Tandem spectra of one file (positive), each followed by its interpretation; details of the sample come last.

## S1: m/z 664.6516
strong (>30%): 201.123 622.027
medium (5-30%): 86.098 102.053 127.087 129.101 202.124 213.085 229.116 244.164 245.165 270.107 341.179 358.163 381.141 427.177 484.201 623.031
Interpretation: Low-mass fragments fit 102.053 C4H8NO2+, 86.098 C5H12N+. RT 239 s.

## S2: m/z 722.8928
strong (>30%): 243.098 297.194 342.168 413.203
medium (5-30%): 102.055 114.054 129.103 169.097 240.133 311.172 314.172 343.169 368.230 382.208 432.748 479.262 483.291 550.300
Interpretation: Low-mass fragments fit 129.103 C6H13N2O+, 102.055 C4H8NO2+. RT 219 s.

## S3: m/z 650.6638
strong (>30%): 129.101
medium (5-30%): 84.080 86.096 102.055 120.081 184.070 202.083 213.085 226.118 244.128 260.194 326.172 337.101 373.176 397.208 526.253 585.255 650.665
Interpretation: Low-mass fragments fit 102.055 C4H8NO2+, 86.096 C5H12N+, 84.080 C5H10N+. RT 239 s.

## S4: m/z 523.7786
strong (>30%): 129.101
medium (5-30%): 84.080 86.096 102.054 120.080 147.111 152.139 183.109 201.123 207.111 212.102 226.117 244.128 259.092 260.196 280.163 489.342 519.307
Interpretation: Low-mass fragments fit 102.054 C4H8NO2+, 86.096 C5H12N+, 84.080 C5H10N+. Commonly read as 84.080 (lysine or pipecolate immonium), though other structures fit. RT 231 s.

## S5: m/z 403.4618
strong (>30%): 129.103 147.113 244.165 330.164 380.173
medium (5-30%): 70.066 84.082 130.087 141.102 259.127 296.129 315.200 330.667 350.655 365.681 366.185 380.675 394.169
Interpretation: Low-mass fragments fit 84.082 C5H10N+, 70.066 C4H8N+. Commonly read as 84.082 (lysine or pipecolate immonium), 70.066 (proline immonium), though other structures fit. RT 203 s.

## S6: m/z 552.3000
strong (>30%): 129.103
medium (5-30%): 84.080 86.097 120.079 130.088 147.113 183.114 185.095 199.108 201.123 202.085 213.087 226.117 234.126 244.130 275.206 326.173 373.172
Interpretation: Low-mass fragments fit 86.097 C5H12N+, 84.080 C5H10N+. Commonly read as 86.097 (leucine or isoleucine immonium), 84.080 (lysine or pipecolate immonium), though other structures fit. RT 217 s.

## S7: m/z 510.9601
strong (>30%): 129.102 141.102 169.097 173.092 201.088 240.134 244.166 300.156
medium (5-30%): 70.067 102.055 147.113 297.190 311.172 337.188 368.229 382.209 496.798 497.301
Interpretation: Low-mass fragments fit 102.055 C4H8NO2+. RT 186 s.

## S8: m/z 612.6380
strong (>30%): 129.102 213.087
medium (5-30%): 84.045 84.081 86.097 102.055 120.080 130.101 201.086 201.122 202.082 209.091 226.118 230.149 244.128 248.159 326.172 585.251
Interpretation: Low-mass fragments fit 102.055 C4H8NO2+, 86.097 C5H12N+, 84.081 C5H10N+, 84.045 C4H6NO+. Commonly read as 86.097 (leucine or isoleucine immonium), 84.081 (lysine or pipecolate immonium), though other structures fit. RT 222 s.

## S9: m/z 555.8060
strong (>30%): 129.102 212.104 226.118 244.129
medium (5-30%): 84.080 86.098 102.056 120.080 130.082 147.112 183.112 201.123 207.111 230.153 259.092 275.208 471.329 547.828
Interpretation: Low-mass fragments fit 102.056 C4H8NO2+, 86.098 C5H12N+, 84.080 C5H10N+. Commonly read as 84.080 (lysine or pipecolate immonium), though other structures fit. RT 221 s.

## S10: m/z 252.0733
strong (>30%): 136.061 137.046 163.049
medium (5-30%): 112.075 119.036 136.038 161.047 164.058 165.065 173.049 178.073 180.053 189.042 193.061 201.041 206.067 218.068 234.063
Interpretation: Tentative formulas, best first: C8H15ClN3O4+ 0.13. Neutral losses: H2O to 234.063, CH2O2 to 206.067. RT 34 s.

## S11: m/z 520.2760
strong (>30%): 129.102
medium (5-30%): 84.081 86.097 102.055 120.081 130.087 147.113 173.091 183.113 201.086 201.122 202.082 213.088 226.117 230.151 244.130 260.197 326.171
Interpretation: Low-mass fragments fit 102.055 C4H8NO2+, 86.097 C5H12N+, 84.081 C5H10N+. Commonly read as 84.081 (lysine or pipecolate immonium), though other structures fit. RT 226 s.

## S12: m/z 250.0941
strong (>30%): 136.061 [C5H6N5+]
medium (5-30%): 120.080 [C8H10N+] 136.037 137.049 163.049 [C8H7N2O2+] 164.057 [C6H6N5O+] 234.063 [C9H8N5O3+]
weak (<5%): 112.074 115.054 118.085 119.035 150.100 165.064 178.073 188.054 195.041 206.065 [C8H8N5O2+]
Interpretation: Likely formula C10H11N5O3 ([M+H]+, ion C10H12N5O3+). Confidence 0.78. RT 31 s.
Possible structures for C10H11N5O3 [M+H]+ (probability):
  0.10 Nc1ncnc2c1ncn2C1OC(CO)C=C1O
  0.06 Nc1ncnc2c1ncn2C1C=C(O)C(CO)O1 (in silico)
  0.03 Nc1ncnc2c1ncn2C1OC(CO)C2OC21
  0.81 other

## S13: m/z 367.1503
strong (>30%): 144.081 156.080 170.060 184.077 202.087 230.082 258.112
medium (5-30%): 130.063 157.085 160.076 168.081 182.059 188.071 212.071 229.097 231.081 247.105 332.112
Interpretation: Tentative formulas, best first: C14H27N2O7S+ 0.45. Neutral losses: H2O + NH3 to 332.112. RT 29 s.

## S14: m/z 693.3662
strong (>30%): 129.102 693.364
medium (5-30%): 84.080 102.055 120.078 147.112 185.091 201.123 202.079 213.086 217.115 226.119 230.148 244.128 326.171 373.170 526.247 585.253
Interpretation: Low-mass fragments fit 102.055 C4H8NO2+, 84.080 C5H10N+. RT 225 s.

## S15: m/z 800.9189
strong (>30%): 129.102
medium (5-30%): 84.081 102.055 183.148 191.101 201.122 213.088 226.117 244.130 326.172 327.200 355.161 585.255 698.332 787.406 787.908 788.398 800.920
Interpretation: Low-mass fragments fit 102.055 C4H8NO2+, 84.081 C5H10N+. RT 225 s.

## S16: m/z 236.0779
strong (>30%): 165.065 [C8H9N2O2+] 193.060
medium (5-30%): 121.040 [C6H5N2O+] 145.051 [C7H5N4+] 146.035 [C7H4N3O+] 147.067 [C7H7N4+] 148.040 164.056 [C6H6N5O+] 166.071 [C6H8N5O+] 173.046 [C8H5N4O+] 175.061 [C8H7N4O+] 180.052 190.072 [C8H8N5O+] 192.052 192.089 [C8H10N5O+] 194.065 201.040 [C9H5N4O2+] 218.066 [C9H8N5O2+]
Interpretation: Likely formula C9H9N5O3 ([M+H]+, ion C9H10N5O3+). Confidence 0.99. RT 33 s.
Possible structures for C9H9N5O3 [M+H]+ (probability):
  0.29 2-amino-6-(1-hydroxy-2-oxopropyl)-3H-pteridin-4-one, CC(=O)C(O)c1cnc2nc(N)[nH]c(=O)c2n1
  0.71 other

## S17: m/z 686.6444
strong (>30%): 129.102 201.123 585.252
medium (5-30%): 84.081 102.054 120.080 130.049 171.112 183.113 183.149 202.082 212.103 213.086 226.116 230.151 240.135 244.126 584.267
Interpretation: Low-mass fragments fit 102.054 C4H8NO2+, 84.081 C5H10N+. Commonly read as 84.081 (lysine or pipecolate immonium), though other structures fit. RT 226 s.

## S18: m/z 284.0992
strong (>30%): 152.057 [C5H6N5O+ protonated guanine]
medium (5-30%): 135.030 [C5H3N4O+] 153.041
weak (<5%): 110.036 136.014
Interpretation: Likely Guanosine, Nc1nc2c(ncn2C2OC(CO)C(O)C2O)c(=O)[nH]1 (C10H13N5O5, [M+H]+). Confidence 0.74. RT 25 s.
Possible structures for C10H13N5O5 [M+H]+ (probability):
  0.74 Guanosine, Nc1nc2c(ncn2C2OC(CO)C(O)C2O)c(=O)[nH]1
  0.26 other

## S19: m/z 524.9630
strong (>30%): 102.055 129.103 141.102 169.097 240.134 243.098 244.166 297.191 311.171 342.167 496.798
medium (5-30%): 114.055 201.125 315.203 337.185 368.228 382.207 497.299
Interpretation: Low-mass fragments fit 114.055 C5H8NO2+, 102.055 C4H8NO2+. RT 203 s.

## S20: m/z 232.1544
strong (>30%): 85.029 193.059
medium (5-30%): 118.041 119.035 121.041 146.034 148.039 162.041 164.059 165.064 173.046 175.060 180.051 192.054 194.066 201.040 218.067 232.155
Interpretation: Ion formula C11H22NO4+; adduct and structure open. A better scan would help confirm this. Much of the strong signal is not assigned to this ion. RT 43 s.

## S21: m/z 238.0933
strong (>30%): 165.065 [C8H9N2O2+] 166.071 [C6H8N5O+] 192.088 [C8H10N5O+] 193.060
medium (5-30%): 121.041 145.051 [C7H5N4+] 147.066 [C7H7N4+] 148.040 150.066 [C7H8N3O+] 163.061 [C7H7N4O+] 164.057 173.045 [C8H5N4O+] 175.062 [C8H7N4O+] 190.070 [C8H8N5O+] 192.053 194.063 201.041 218.068
Interpretation: Tentatively Sepiapterin, CC(O)C(=O)C1=Nc2c([nH]c(N)nc2=O)NC1 or a related isomer (C9H11N5O3, [M+H]+). Confidence 0.59. RT 32 s.
Possible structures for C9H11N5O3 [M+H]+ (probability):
  0.45 Sepiapterin, CC(O)C(=O)C1=Nc2c([nH]c(N)nc2=O)NC1
  0.15 7-[(1R,2S)-1,2-dihydroxypropyl]-2-imino-4aH-pteridin-4-one, CC(O)C(O)C1=NC2=NC(=N)NC(=O)C2N=C1
  0.40 other

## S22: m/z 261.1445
strong (>30%): 84.045 [C4H6NO+] 86.096 [C5H12N+] 142.049 [C6H8NO3+] 198.112 [C10H16NO3+]
medium (5-30%): 114.055 [C5H8NO2+] 130.049 [C5H8NO3+] 131.002 132.101 [C6H14NO2+] 149.013 152.106 [C9H14NO+] 156.067 169.085 [C9H13O3+] 170.115 [C9H16NO2+] 244.117 [C11H18NO5+]
Interpretation: Likely gamma-Glutamylleucine, CC(C)CC(NC(=O)CCC(N)C(=O)O)C(=O)O or a close isomer (C11H20N2O5, [M+H]+). Class: Carboxylic acids and derivatives. Confidence 0.90. RT 65 s.
Possible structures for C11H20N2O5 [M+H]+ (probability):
  0.47 gamma-Glutamylleucine, CC(C)CC(NC(=O)CCC(N)C(=O)O)C(=O)O
  0.05 gamma-Glu-Ile, CCC(C)C(NC(=O)CCC(N)C(=O)O)C(=O)O
  0.04 CC(C)CC(NC(CCC(N)=O)C(=O)O)C(=O)O
  0.03 Glu-Leu, CC(C)CC(NC(=O)C(N)CCC(=O)O)C(=O)O
  0.41 other

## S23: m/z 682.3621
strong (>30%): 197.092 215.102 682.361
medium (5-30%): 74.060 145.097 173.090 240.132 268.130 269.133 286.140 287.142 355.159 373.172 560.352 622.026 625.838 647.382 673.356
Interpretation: Low-mass fragments fit 74.060 C3H8NO+. RT 207 s.

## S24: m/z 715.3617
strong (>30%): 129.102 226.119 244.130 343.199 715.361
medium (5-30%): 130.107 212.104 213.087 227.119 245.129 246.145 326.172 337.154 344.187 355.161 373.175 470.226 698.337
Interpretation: Tentative formulas, best first: C34H55N2O14+ 0.30. RT 188 s.

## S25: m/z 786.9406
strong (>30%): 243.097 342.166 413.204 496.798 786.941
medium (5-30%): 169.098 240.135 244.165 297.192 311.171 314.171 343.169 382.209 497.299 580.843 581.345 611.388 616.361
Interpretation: Not annotated. RT 204 s.

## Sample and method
Source given for the study: food metagenome
Instrument: maXis
Preparation in this study: Food samples extracted following Global FoodOmics protocol; analysed by untargeted LC-MS/MS on a maXis qTOF instrument; injection volume and dilution vary.
Sample metadata: material: xxs trout (head 16)
Project: GFOP - subsets - Qemistree
Keywords: food, global foodomics
MassIVE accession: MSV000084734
